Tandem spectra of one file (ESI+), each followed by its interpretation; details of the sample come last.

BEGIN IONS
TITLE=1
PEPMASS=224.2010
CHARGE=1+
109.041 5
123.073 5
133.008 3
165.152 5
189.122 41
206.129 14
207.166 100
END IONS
Ion formula C14H26NO+; adduct and structure open. A better scan would help confirm this. Some main peaks are unassigned, so the spectrum may be mixed. It comes off at 6.1 min.

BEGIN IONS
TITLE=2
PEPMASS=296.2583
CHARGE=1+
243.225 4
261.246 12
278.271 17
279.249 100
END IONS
Ion formula C18H34NO2+; adduct and structure open. A better scan would help confirm this. Some main peaks are unassigned, so the spectrum may be mixed. It comes off at 6.1 min.

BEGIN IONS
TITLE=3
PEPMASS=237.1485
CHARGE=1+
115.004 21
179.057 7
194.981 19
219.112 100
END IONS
Ion formula C14H21O3+; adduct and structure open. A better scan would help confirm this. Some main peaks are unassigned, so the spectrum may be mixed. It comes off at 6.1 min.

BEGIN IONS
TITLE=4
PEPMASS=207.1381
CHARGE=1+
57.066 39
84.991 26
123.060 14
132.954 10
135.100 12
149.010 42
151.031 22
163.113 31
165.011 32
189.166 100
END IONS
Best ion formula, uncertain: C13H19O2+. A better scan would help confirm this. Some main peaks are unassigned, so the spectrum may be mixed. It comes off at 6.2 min.

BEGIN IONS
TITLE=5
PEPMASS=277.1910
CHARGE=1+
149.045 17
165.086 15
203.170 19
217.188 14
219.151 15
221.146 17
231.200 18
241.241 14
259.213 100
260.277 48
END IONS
Best ion formula, uncertain: C16H25N2O2+. A better scan would help confirm this. It comes off at 6.2 min.

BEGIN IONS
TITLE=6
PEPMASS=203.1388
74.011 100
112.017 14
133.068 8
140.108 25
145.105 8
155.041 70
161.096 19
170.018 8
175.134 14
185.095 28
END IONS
Best ion formula, uncertain: C9H19N2O3+. It comes off at 6.2 min.

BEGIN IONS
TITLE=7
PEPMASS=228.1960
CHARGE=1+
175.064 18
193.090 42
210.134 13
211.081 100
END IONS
Best ion formula, uncertain: C13H26NO2+. Some main peaks are unassigned, so the spectrum may be mixed. It comes off at 6.3 min.

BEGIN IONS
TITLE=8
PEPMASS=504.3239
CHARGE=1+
119.074 3
128.954 3
199.971 3
277.210 3
319.110 5 C17H20O4P+ (loss of C12H27N)
375.172 100 C21H28O4P+ (loss of C8H19N)
431.235 69 C25H36O4P+ (loss of C4H11N)
487.296 19 C29H44O4P+ (loss of NH3)
END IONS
Best ion formula, uncertain: C29H47NO4P+. Estimated probability 0.59. It comes off at 6.3 min.
Candidates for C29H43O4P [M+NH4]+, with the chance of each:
- CC(C)(C)c1cc2c(c(C(C)(C)C)c1)OP(=O)(O)Oc1c(cc(C(C)(C)C)cc1C(C)(C)C)C2: 0.47
- other: 0.53

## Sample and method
Organism: Homo sapiens
Mass spectrometer: LTQ Orbitrap Velos
Study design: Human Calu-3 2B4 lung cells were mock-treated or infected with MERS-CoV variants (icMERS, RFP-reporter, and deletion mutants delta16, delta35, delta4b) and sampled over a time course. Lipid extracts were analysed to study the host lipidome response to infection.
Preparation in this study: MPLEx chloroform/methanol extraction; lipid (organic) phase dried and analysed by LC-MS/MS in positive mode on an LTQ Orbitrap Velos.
Method: lipidomics, positive mode
Treatment: icMERS-CoV infection
Time: 12 hours
Material: Calu-3 2B4 cells
Project: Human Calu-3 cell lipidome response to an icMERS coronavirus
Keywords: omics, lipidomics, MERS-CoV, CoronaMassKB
